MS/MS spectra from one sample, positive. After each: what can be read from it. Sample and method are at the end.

Scan(spectrum=1, precursorMz=801.5613, chargeState="1+", ms2=[(203.092,66),(219.118,1000,"C17H15+"),(560.226,36),(727.878,33),(728.565,66),(782.981,49),(784.322,306)])
Interpretation: [M+NH4]+ of C48H69N3O6; best candidate, uncertain: Irganox 3114, CC(C)(C)c1cc(Cn2c(=O)n(Cc3cc(C(C)(C)C)c(O)c(C(C)(C)C)c3)c(=O)n(Cc3cc(C(C)(C)C)c(O)c(C(C)(C)C)c3)c2=O)cc(C(C)(C)C)c1O. A better scan would help confirm this. Eluted at 73.9 min.
Possible structures for C48H69N3O6 [M+NH4]+ (probability): Irganox 3114, CC(C)(C)c1cc(Cn2c(=O)n(Cc3cc(C(C)(C)C)c(O)c(C(C)(C)C)c3)c(=O)n(Cc3cc(C(C)(C)C)c(O)c(C(C)(C)C)c3)c2=O)cc(C(C)(C)C)c1O (69%); none of these (31%)

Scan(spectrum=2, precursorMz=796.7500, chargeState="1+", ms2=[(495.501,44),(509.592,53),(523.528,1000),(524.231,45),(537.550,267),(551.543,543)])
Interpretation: Ion formula C49H98NO6+; adduct and structure open. A better scan would help confirm this. Eluted at 74.0 min.

Scan(spectrum=3, precursorMz=682.6783, chargeState="1+", ms2=[(269.251,338,"C17H33O2+"),(297.334,556),(325.338,245),(353.422,284,"C25H53+"),(367.449,277),(409.420,289),(423.459,1000,"C29H59O+"),(451.511,524),(664.610,323),(665.626,357)])
Interpretation: A weak lead: Cer 43:0;O3, C43H87NO4, [M+H]+. A better scan would help confirm this. Eluted at 74.0 min.

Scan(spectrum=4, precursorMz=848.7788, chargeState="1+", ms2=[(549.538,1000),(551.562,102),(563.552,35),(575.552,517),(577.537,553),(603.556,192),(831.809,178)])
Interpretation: Ion formula probably C53H102NO6+. Eluted at 74.0 min.

Scan(spectrum=5, precursorMz=696.6951, chargeState="1+", ms2=[(283.264,476,"C18H35O2+"),(311.271,850),(367.398,366,"C25H51O+"),(395.461,342,"C28H59+"),(409.405,303,"C27H53O2+"),(423.427,1000,"C28H55O2+"),(451.456,669,"C30H59O2+"),(479.537,434),(678.694,343),(679.672,314,"C44H87O4+ (loss of NH3)")])
Interpretation: Ion formula probably C44H90NO4+. A better scan would help confirm this. Eluted at 74.4 min.

Scan(spectrum=6, precursorMz=864.8494, chargeState="1+", ms2=[(423.431,491),(451.416,625,"C29H55O3+"),(479.556,461,"C34H71+"),(493.566,488),(563.584,597,"C38H75O2+"),(564.576,781,"C37H74NO2+"),(565.573,1000),(577.530,637),(591.624,623),(847.867,779)])
Interpretation: Ion formula probably C55H110NO5+. Eluted at 74.4 min.

Scan(spectrum=7, precursorMz=369.3558, chargeState="1+", ms2=[(95.087,70,"C7H11+"),(109.102,98,"C8H13+"),(135.118,127,"C10H15+"),(147.118,175,"C11H15+"),(149.134,75,"C11H17+"),(161.134,166,"C12H17+"),(175.150,80,"C13H19+ (loss of C14H26)"),(243.213,72,"C18H27+ (loss of C9H18)"),(259.245,67,"C19H31+ (loss of C8H14)"),(369.355,1000,"precursor")])
Interpretation: Tentatively 5beta-cholestane-3alpha,7alpha-diol, CC(C)CCCC(C)C1CCC2C3C(O)CC4CC(O)CCC4(C)C3CCC12C or a related isomer (C27H48O2, [M+H-2H2O]+). Eluted at 74.4 min.
Possible structures for C27H48O2 [M+H-2H2O]+ (probability): 5-beta-cholestan-3-beta,6-beta-diol, CC(C)CCCC(C)C1CCC2C3CC(O)C4CC(O)CCC4(C)C3CCC12C (13%); CC(C)CCCC(C)C1CCC2C3CCC4CC(O)CC(O)C4(C)C3CCC12C (6%); 5beta-cholestane-3alpha,7alpha-diol, CC(C)CCCC(C)C1CCC2C3C(O)CC4CC(O)CCC4(C)C3CCC12C (5%); 5alpha-Hydroxycholesterol, CC(C)CCCC(C)C1CCC2C3CCC4(O)CC(O)CCC4(C)C3CCC12C (5%); none of these (71%)

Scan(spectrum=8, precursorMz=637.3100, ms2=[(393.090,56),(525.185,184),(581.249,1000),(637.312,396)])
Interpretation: Neutral losses: C4H8 to 581.249. Ranked ion formulas (unconfirmed): C29H49O15+ 0.34. Eluted at 74.5 min.

Scan(spectrum=9, precursorMz=876.8099, chargeState="1+", ms2=[(577.592,1000,"C39H77O2+"),(603.608,387,"C41H79O2+"),(605.609,38),(859.846,125)])
Interpretation: Ion formula probably C55H106NO6+. Eluted at 74.6 min.

Scan(spectrum=10, precursorMz=878.8700, chargeState="1+", ms2=[(423.442,112),(493.497,124),(521.533,100,"C35H69O2+"),(577.586,490),(578.573,754),(579.583,1000,"C38H75O3+"),(604.605,305,"C40H78NO2+"),(605.621,590),(607.595,90),(861.826,306)])
Interpretation: Ion formula probably C56H112NO5+. A better scan would help confirm this. Eluted at 74.7 min.

Scan(spectrum=11, precursorMz=282.2823, chargeState="1+", ms2=[(95.087,83,"C7H11+ (loss of C11H25NO)"),(97.102,142,"C7H13+ (loss of C11H23NO)"),(111.118,103,"C8H15+ (loss of C10H21NO)"),(114.093,117,"C6H12NO+ (loss of C12H24)"),(128.108,94,"C7H14NO+ (loss of C11H22)"),(135.118,93,"C10H15+ (loss of C8H21NO)"),(149.134,85,"C11H17+ (loss of C7H19NO)"),(247.245,287,"C18H31+ (loss of H2O + NH3)"),(265.256,283,"C18H33O+ (loss of NH3)"),(282.282,1000,"precursor")])
Interpretation: A weak lead: FA 18:1 amide, C18H35NO, [M+H]+. Eluted at 74.8 min.

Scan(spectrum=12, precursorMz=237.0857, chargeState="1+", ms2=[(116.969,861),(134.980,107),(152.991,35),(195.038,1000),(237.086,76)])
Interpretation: Reads as calcium adduct ion (CaC8H21O3S+). Eluted at 74.8 min.

Scan(spectrum=13, precursorMz=605.3223, chargeState="1+", ms2=[(215.096,104,"C7H21O3P2+"),(223.009,75),(241.073,120),(243.171,60),(271.192,436),(279.115,430),(297.097,191),(335.159,1000),(493.194,268,"C25H35O6P2+ (loss of C8H16)"),(549.276,734)])
Interpretation: [M+H]+ of C33H50O6P2, probably Bis (2,4-di-tert-butylphenyl) pentaerythritol diphosphite, CC(C)(C)c1ccc(OP2OCC3(CO2)COP(Oc2ccc(C(C)(C)C)cc2C(C)(C)C)OC3)c(C(C)(C)C)c1. A better scan would help confirm this. Eluted at 74.8 min.
Possible structures for C33H50O6P2 [M+H]+ (probability): Bis (2,4-di-tert-butylphenyl) pentaerythritol diphosphite, CC(C)(C)c1ccc(OP2OCC3(CO2)COP(Oc2ccc(C(C)(C)C)cc2C(C)(C)C)OC3)c(C(C)(C)C)c1 (73%); none of these (27%)

Scan(spectrum=14, precursorMz=928.8408, chargeState="1+", ms2=[(577.572,73,"C42H73+"),(579.710,117),(603.759,75),(605.591,291,"C40H77O3+"),(627.586,507),(629.607,468),(655.631,191,"C41H83O5+"),(893.976,156),(911.124,70),(911.923,1000)])
Interpretation: Ion formula probably C59H110NO6+. Eluted at 75.0 min.

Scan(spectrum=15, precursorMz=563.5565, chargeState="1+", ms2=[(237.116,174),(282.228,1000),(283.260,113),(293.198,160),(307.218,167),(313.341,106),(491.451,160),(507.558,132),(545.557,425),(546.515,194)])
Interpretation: Ion formula probably C36H71N2O2+. A better scan would help confirm this. Eluted at 75.0 min.

Scan(spectrum=16, precursorMz=892.8760, chargeState="1+", ms2=[(423.405,429,"C31H51+"),(451.406,542),(465.475,387,"C31H61O2+"),(479.475,725),(493.505,387,"C33H65O2+"),(507.506,1000),(521.566,311,"C36H73O+"),(535.549,523,"C36H71O2+"),(593.606,308),(875.985,559)])
Interpretation: Ion formula probably C57H114NO5+. Eluted at 75.1 min.

Scan(spectrum=17, precursorMz=433.3360, chargeState="1+", ms2=[(95.086,42,"C7H11+"),(97.102,45,"C7H13+"),(98.985,502),(121.103,37),(123.118,47,"C9H15+"),(147.119,328,"C11H15+"),(149.025,1000,"C8H5O3+"),(245.000,417),(321.030,95),(377.093,203)])
Interpretation: Ion formula probably C27H45O4+. A better scan would help confirm this. Eluted at 75.1 min.

Scan(spectrum=18, precursorMz=621.3175, chargeState="1+", ms2=[(241.191,77),(271.228,136,"C16H31O3+"),(279.086,57),(335.166,187),(433.166,133),(453.110,46),(509.206,477),(565.258,1000,"C29H43O7P2+ (loss of C4H8)"),(565.911,42),(621.318,292,"precursor")])
Interpretation: Likely formula C33H50O7P2 ([M+H]+, ion C33H51O7P2+). Likely class: Benzene and substituted derivatives. A better scan would help confirm this. Eluted at 75.2 min.
Possible structures for C33H50O7P2 [M+H]+ (probability): CC(C)(C)c1ccc(OP2OCC3(CO2)COP(=O)(Oc2ccc(C(C)(C)C)cc2C(C)(C)C)OC3)c(C(C)(C)C)c1 (29%); CC(C)(C)c1ccc(OP2(=O)OCC3(CO2)COP(=O)(c2ccc(C(C)(C)C)cc2C(C)(C)C)OC3)c(C(C)(C)C)c1 (in silico) (3%); none of these (68%)

Scan(spectrum=19, precursorMz=904.8414, chargeState="1+", ms2=[(577.619,305),(603.562,482,"C36H75O6+"),(605.585,1000),(606.208,32),(631.589,204,"C38H79O6+"),(887.832,176)])
Interpretation: Ion formula probably C57H110NO6+. Eluted at 75.2 min.

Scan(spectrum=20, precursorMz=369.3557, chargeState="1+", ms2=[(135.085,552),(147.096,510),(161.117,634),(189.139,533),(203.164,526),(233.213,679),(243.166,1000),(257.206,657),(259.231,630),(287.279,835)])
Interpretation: Ion formula C27H45+; adduct and structure open. A better scan would help confirm this. Some main peaks are unassigned, so the spectrum may be mixed. Eluted at 75.4 min.

Scan(spectrum=21, precursorMz=265.2556, chargeState="1+", ms2=[(95.087,137,"C7H11+ (loss of C11H22O)"),(97.102,160,"C7H13+ (loss of C11H20O)"),(109.102,122,"C8H13+ (loss of C10H20O)"),(111.082,72,"C7H11O+ (loss of C11H22)"),(111.118,96,"C8H15+ (loss of C10H18O)"),(121.102,80,"C9H13+ (loss of C9H20O)"),(135.118,108,"C10H15+ (loss of C8H18O)"),(149.134,84,"C11H17+ (loss of C7H16O)"),(247.245,180,"C18H31+ (loss of H2O)"),(265.255,1000,"precursor")])
Interpretation: Ion formula C18H33O+; adduct and structure open. Eluted at 75.5 min.

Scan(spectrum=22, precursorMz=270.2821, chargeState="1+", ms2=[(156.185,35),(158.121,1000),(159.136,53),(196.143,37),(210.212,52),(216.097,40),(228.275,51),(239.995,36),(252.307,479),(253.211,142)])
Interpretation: Ion formula probably C17H36NO+. A better scan would help confirm this. Some main peaks are unassigned, so the spectrum may be mixed. Eluted at 75.6 min.

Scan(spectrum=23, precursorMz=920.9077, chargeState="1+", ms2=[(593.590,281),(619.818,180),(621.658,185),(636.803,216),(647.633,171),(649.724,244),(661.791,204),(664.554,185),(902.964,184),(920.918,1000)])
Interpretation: Ion formula probably C59H118NO5+. Eluted at 75.7 min.

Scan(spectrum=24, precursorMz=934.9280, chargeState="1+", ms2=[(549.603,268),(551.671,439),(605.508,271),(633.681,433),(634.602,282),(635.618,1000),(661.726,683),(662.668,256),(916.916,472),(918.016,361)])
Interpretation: Neutral losses: H2O to 916.916. Eluted at 75.8 min.

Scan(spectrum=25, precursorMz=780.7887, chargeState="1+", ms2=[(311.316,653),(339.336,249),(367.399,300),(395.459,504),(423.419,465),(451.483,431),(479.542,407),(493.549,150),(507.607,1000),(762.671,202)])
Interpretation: Ion formula probably C50H102NO4+. A better scan would help confirm this. Eluted at 75.9 min.

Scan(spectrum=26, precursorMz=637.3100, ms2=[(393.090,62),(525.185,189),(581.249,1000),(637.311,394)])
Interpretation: Neutral losses: C4H8 to 581.249. Ranked ion formulas (unconfirmed): C29H49O15+ 0.35. Eluted at 75.9 min.

Scan(spectrum=27, precursorMz=605.3222, chargeState="1+", ms2=[(215.076,109),(222.998,81),(241.035,127),(243.173,63),(271.152,433),(279.072,459),(297.075,171),(335.148,1000),(493.170,252),(549.254,739,"C29H43O6P2+ (loss of C4H8)")])
Interpretation: Ion formula C33H51O6P2+; adduct and structure open. A better scan would help confirm this. Eluted at 76.0 min.

Scan(spectrum=28, precursorMz=801.5607, chargeState="1+", ms2=[(203.127,42),(219.118,1000,"C17H15+"),(560.026,40),(728.428,87),(783.948,137),(784.574,182)])
Interpretation: Tentatively Irganox 3114, CC(C)(C)c1cc(Cn2c(=O)n(Cc3cc(C(C)(C)C)c(O)c(C(C)(C)C)c3)c(=O)n(Cc3cc(C(C)(C)C)c(O)c(C(C)(C)C)c3)c2=O)cc(C(C)(C)C)c1O or a related isomer (C48H69N3O6, [M+NH4]+). A better scan would help confirm this. Eluted at 76.2 min.
Possible structures for C48H69N3O6 [M+NH4]+ (probability): Irganox 3114, CC(C)(C)c1cc(Cn2c(=O)n(Cc3cc(C(C)(C)C)c(O)c(C(C)(C)C)c3)c(=O)n(Cc3cc(C(C)(C)C)c(O)c(C(C)(C)C)c3)c2=O)cc(C(C)(C)C)c1O (36%); none of these (64%)

Scan(spectrum=29, precursorMz=369.3555, chargeState="1+", ms2=[(95.087,48,"C7H11+"),(109.102,70,"C8H13+"),(135.118,102,"C10H15+"),(147.118,125,"C11H15+"),(149.134,54,"C11H17+"),(161.134,119,"C12H17+"),(175.150,63,"C13H19+ (loss of C14H26)"),(243.214,62,"C18H27+ (loss of C9H18)"),(259.245,59,"C19H31+ (loss of C8H14)"),(369.356,1000,"precursor")])
Interpretation: Tentatively 5beta-cholestane-3alpha,7alpha-diol, CC(C)CCCC(C)C1CCC2C3C(O)CC4CC(O)CCC4(C)C3CCC12C or a related isomer (C27H48O2, [M+H-2H2O]+). Eluted at 76.5 min.
Possible structures for C27H48O2 [M+H-2H2O]+ (probability): 5-beta-cholestan-3-beta,6-beta-diol, CC(C)CCCC(C)C1CCC2C3CC(O)C4CC(O)CCC4(C)C3CCC12C (13%); CC(C)CCCC(C)C1CCC2C3CCC4CC(O)CC(O)C4(C)C3CCC12C (6%); 5beta-cholestane-3alpha,7alpha-diol, CC(C)CCCC(C)C1CCC2C3C(O)CC4CC(O)CCC4(C)C3CCC12C (5%); 5alpha-Hydroxycholesterol, CC(C)CCCC(C)C1CCC2C3CCC4(O)CC(O)CCC4(C)C3CCC12C (5%); none of these (71%)

Scan(spectrum=30, precursorMz=265.2557, chargeState="1+", ms2=[(95.087,223,"C7H11+ (loss of C11H22O)"),(97.102,250,"C7H13+ (loss of C11H20O)"),(109.102,172,"C8H13+ (loss of C10H20O)"),(111.082,128,"C7H11O+ (loss of C11H22)"),(111.118,136,"C8H15+ (loss of C10H18O)"),(121.102,125,"C9H13+ (loss of C9H20O)"),(135.118,151,"C10H15+ (loss of C8H18O)"),(149.134,108,"C11H17+ (loss of C7H16O)"),(247.245,201,"C18H31+ (loss of H2O)"),(265.255,1000,"precursor")])
Interpretation: Ion formula C18H33O+; adduct and structure open. Eluted at 76.7 min.

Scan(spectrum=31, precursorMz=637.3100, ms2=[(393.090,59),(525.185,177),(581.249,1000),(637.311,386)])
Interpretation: Neutral losses: C4H8 to 581.249. Ranked ion formulas (unconfirmed): C29H49O15+ 0.35. Eluted at 76.9 min.

Scan(spectrum=32, precursorMz=282.2826, chargeState="1+", ms2=[(95.087,92,"C7H11+ (loss of C11H25NO)"),(97.102,148,"C7H13+ (loss of C11H23NO)"),(111.118,112,"C8H15+ (loss of C10H21NO)"),(114.093,121,"C6H12NO+ (loss of C12H24)"),(128.108,89,"C7H14NO+ (loss of C11H22)"),(135.118,104,"C10H15+ (loss of C8H21NO)"),(149.134,89,"C11H17+ (loss of C7H19NO)"),(247.245,305,"C18H31+ (loss of H2O + NH3)"),(265.256,282,"C18H33O+ (loss of NH3)"),(282.282,1000,"precursor")])
Interpretation: A weak lead: FA 18:1 amide, C18H35NO, [M+H]+. Eluted at 76.9 min.

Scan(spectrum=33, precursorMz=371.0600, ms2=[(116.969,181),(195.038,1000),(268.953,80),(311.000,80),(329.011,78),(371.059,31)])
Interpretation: Likely metal adduct ion. A better scan would help confirm this. Eluted at 77.0 min.

Scan(spectrum=34, precursorMz=563.5572, chargeState="1+", ms2=[(237.272,89),(282.256,1000),(293.233,184),(313.188,112),(491.459,109,"C31H59N2O2+ (loss of C5H12)"),(503.470,85),(507.523,159,"C34H67O2+ (loss of C2H4N2)"),(509.679,374),(545.538,203),(546.692,178)])
Interpretation: Ion formula probably C36H71N2O2+. A better scan would help confirm this. Eluted at 77.1 min.

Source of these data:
Organism: Mus musculus
Mass spectrometer: LTQ Orbitrap Velos
Preparation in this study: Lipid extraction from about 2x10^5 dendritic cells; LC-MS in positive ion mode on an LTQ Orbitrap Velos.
Material: dendritic cells
Treatment: West Nile virus wild type (WNV-NY)
Time: 12 h
Method: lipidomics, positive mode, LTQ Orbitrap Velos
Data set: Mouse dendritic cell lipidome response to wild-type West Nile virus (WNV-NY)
